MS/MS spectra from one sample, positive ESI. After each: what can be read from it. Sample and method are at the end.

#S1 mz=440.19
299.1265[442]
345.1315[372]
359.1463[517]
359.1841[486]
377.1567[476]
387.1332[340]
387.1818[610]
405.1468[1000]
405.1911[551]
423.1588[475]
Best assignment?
Not annotated. Elutes at 6.0 min.

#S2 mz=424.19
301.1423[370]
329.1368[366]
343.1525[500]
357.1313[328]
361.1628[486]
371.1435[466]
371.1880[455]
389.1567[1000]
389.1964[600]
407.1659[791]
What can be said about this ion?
Likely metal adduct ion. A better scan would help confirm this. (p = 0.71). Elutes at 6.2 min.

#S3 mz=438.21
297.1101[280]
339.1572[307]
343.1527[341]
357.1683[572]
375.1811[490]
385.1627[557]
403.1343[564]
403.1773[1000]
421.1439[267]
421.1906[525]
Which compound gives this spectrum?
No confident match or formula. Elutes at 6.1 min.

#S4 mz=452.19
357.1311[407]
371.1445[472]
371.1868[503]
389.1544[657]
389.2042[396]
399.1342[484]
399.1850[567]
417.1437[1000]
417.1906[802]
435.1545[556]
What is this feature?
Unassigned. Elutes at 6.1 min.

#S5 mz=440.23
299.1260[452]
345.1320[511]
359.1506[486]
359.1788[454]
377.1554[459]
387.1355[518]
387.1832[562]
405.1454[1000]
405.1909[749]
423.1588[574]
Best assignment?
No confident match or formula. Elutes at 6.1 min.

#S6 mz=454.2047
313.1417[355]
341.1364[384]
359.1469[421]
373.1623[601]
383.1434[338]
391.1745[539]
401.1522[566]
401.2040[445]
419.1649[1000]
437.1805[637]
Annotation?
No annotation. Elutes at 6.1 min.

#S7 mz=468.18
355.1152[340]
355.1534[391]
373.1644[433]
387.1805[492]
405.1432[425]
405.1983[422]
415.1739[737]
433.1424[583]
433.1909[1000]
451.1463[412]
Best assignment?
Likely metal adduct ion. (p = 0.58). Elutes at 6.0 min.

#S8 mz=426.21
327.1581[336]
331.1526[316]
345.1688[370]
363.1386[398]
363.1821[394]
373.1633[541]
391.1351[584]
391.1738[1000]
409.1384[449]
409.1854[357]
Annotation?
No confident match or formula. Elutes at 6.1 min.

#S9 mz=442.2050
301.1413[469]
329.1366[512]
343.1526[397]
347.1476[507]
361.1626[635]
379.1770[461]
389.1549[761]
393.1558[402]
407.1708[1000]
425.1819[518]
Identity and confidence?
Unknown. Elutes at 6.0 min.

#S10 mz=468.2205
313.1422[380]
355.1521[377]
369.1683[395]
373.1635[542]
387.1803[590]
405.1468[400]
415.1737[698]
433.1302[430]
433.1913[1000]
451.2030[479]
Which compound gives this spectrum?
Unassigned. Elutes at 6.1 min.

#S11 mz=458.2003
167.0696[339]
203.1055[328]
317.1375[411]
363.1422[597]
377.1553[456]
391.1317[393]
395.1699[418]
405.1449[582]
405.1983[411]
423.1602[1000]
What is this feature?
By mass alone: 167.0696 C9H11O3+. Elutes at 6.1 min.

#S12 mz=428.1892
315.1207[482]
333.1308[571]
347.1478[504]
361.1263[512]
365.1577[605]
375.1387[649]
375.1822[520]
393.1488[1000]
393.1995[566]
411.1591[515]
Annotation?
No confident match or formula. Elutes at 6.1 min.

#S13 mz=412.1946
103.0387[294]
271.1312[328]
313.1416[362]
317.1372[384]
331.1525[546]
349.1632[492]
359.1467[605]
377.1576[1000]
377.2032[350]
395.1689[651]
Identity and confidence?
By mass alone: 103.0387 C4H7O3+. Elutes at 6.1 min.

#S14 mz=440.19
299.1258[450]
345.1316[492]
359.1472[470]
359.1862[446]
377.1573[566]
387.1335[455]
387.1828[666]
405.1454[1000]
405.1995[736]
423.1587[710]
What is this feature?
Unknown. Elutes at 6.1 min.

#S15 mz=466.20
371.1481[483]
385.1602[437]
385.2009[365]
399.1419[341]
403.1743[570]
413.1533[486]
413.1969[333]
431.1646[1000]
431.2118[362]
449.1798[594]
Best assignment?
Probably not a sample metabolite as such: calcium adduct ion, CaC18H38N2O7S+. (p = 0.61). Elutes at 6.2 min.

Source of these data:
Source given for the study: environmental samples
Instrument: Q Exactive
Study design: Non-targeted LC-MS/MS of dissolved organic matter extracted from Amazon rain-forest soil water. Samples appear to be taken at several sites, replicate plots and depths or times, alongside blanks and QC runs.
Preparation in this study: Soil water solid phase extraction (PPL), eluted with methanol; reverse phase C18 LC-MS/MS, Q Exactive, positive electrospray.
Sample metadata: method: C18 reverse phase, positive mode, Q Exactive; material: soil dissolved organic matter; setting: Amazon rain-forest soil; extract: solid phase extraction (PPL), methanol
Study: Soil DOM
Keywords: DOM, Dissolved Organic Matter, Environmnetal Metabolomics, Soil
